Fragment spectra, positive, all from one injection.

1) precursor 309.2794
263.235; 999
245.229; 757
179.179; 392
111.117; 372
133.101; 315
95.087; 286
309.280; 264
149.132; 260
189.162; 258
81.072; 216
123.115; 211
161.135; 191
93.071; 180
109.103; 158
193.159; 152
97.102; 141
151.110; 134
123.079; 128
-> Ion formula C20H37O2+; adduct and structure open. This scan alone may not settle the call. Retention 7.1 min.

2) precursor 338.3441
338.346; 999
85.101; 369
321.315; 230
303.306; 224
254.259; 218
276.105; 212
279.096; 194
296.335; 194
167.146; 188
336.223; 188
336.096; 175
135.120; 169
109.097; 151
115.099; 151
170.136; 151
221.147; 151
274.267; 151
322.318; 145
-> Ion formula probably C22H44NO+. This scan alone may not settle the call. Retention 7.0 min.

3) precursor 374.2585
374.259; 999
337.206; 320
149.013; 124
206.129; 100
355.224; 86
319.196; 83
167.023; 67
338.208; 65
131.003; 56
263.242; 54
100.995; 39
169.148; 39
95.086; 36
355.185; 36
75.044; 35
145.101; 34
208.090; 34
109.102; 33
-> Low-mass fragments fit 109.102 C8H13+, 95.086 C7H11+, 75.044 C3H7O2+. Retention 6.8 min.

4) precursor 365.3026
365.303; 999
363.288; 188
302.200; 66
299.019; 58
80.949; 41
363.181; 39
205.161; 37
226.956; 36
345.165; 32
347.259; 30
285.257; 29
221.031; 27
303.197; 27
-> Ion formula probably C23H41O3+. This scan alone may not settle the call. Retention 7.5 min.

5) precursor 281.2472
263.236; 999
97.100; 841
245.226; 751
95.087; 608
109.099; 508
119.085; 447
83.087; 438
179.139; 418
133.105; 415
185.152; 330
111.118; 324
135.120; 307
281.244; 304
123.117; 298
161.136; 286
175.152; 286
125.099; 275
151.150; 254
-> Ion formula C18H33O2+; adduct and structure open. This scan alone may not settle the call. Retention 7.2 min.

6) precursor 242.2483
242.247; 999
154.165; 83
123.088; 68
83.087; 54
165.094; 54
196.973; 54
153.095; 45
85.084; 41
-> Ion formula probably C15H32NO+. This scan alone may not settle the call. Retention 7.4 min.

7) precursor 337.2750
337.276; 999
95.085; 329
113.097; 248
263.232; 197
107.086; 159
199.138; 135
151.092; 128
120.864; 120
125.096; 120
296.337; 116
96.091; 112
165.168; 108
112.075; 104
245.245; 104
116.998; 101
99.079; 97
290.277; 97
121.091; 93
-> Ion formula probably C21H37O3+. Retention 6.7 min.

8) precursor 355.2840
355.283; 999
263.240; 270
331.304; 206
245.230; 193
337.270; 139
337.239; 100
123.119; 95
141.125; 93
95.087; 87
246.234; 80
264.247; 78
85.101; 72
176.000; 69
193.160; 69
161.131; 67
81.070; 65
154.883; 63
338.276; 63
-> Ion formula C21H39O4+; adduct and structure open. Retention 6.6 min.

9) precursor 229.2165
229.217; 999 = C14H29O2+ precursor
89.060; 202
85.102; 133 = C6H13+
103.075; 117 = C5H11O2+
101.060; 82 = C5H9O2+
95.085; 53 = C7H11+
81.071; 45 = C6H9+
121.086; 42
117.091; 42 = C6H13O2+
131.107; 40 = C7H15O2+
83.086; 38 = C6H11+
163.141; 34
111.078; 32
97.061; 31
83.050; 30 = C5H7O+
209.188; 28
191.182; 28
125.095; 26 = C8H13O+
-> Likely the lipid FA 14:0 (C14H28O2, [M+H]+). Confidence 0.74. Retention 6.8 min.

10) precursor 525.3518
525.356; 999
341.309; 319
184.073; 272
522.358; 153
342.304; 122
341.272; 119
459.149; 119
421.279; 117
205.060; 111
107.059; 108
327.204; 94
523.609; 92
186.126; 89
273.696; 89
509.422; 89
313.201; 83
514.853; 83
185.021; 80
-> Not annotated. Retention 6.7 min.

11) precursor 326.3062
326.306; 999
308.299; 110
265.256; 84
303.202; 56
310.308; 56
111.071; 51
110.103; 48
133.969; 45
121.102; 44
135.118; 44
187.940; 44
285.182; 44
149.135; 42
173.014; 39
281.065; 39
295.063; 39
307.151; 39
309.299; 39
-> Ion formula C20H40NO2+; adduct and structure open. Retention 6.8 min.

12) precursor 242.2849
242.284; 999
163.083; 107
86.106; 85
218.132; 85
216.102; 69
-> Ion formula C16H36N+; adduct and structure open. Retention 7.0 min.

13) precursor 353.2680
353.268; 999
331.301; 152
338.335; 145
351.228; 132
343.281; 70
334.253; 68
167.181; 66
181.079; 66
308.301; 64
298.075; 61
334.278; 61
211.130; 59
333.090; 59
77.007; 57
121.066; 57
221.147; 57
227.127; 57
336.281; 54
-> Ion formula probably C21H37O4+. This scan alone may not settle the call. Retention 7.0 min.

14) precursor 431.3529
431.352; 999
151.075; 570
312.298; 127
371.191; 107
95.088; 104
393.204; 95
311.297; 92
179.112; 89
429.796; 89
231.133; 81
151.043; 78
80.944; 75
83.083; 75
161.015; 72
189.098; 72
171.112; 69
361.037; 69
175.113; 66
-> Ion formula probably C28H47O3+. Retention 6.6 min.

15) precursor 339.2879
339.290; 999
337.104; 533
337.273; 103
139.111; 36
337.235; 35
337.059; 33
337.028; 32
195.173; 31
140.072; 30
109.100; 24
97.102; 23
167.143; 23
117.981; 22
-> Ion formula probably C21H39O3+. This scan alone may not settle the call. Retention 7.4 min.

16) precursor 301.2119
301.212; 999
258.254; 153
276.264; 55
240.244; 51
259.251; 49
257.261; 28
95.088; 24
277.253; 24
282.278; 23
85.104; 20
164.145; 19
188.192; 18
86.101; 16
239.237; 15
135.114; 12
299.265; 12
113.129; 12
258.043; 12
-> Unknown. Retention 7.5 min.

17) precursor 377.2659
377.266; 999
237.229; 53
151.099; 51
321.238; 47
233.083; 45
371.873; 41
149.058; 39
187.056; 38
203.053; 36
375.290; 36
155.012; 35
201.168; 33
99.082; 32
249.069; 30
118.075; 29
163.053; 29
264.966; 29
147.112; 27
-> Ion formula probably C23H37O4+. This scan alone may not settle the call. Retention 6.7 min.

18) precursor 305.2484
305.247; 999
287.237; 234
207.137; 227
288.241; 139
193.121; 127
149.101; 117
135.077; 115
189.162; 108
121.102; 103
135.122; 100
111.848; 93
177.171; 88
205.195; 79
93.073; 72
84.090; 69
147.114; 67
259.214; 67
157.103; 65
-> Ion formula C20H33O2+; adduct and structure open. Retention 7.1 min.

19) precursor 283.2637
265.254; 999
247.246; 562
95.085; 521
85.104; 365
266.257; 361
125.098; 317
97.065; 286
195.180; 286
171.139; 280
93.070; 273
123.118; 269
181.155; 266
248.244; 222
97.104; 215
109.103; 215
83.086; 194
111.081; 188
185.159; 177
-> Ion formula C18H35O2+; adduct and structure open. Retention 7.6 min.

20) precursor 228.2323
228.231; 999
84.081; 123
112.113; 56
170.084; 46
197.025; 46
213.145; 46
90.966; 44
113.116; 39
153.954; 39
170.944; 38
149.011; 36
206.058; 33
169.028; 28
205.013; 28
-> Ion formula probably C14H30NO+. Retention 7.1 min.

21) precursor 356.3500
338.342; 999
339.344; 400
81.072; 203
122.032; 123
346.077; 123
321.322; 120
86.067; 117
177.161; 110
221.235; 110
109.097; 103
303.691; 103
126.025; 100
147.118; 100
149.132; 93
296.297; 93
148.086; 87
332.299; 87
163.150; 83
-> Ion formula C22H46NO2+; adduct and structure open. This scan alone may not settle the call. Much of the strong signal is not assigned to this ion. Retention 7.0 min.

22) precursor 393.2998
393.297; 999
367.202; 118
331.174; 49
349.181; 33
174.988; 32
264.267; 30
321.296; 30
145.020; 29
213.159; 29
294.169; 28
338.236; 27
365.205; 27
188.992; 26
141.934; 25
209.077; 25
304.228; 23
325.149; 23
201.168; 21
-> Ion formula probably C24H41O4+. This scan alone may not settle the call. Retention 7.5 min.

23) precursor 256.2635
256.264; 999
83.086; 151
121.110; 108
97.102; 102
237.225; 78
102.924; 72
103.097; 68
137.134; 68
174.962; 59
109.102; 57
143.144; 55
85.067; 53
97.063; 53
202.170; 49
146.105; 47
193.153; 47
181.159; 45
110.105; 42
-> C16H34NO+; most likely C16H33NO as [M+H]+. No structure assigned. Retention 7.0 min.

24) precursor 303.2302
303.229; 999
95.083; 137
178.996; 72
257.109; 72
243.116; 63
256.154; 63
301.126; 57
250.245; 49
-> Ion formula probably C18H32NaO2+. This scan alone may not settle the call. Retention 7.2 min.

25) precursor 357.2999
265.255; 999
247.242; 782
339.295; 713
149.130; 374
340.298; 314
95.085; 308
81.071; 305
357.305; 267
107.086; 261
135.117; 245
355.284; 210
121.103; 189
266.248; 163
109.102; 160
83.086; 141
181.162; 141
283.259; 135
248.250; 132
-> Ion formula C21H41O4+; adduct and structure open. Retention 7.1 min.

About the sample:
Organism: Homo sapiens
Instrument: impact
Sample metadata: time: day 18; clinical group: healthy; extract: ethanol-water (9:1); material: feces; method: C18 reverse phase, ESI positive, Maxis Impact HD
Data set: Malawi Legume Study
Keywords: Stool, metabolomics
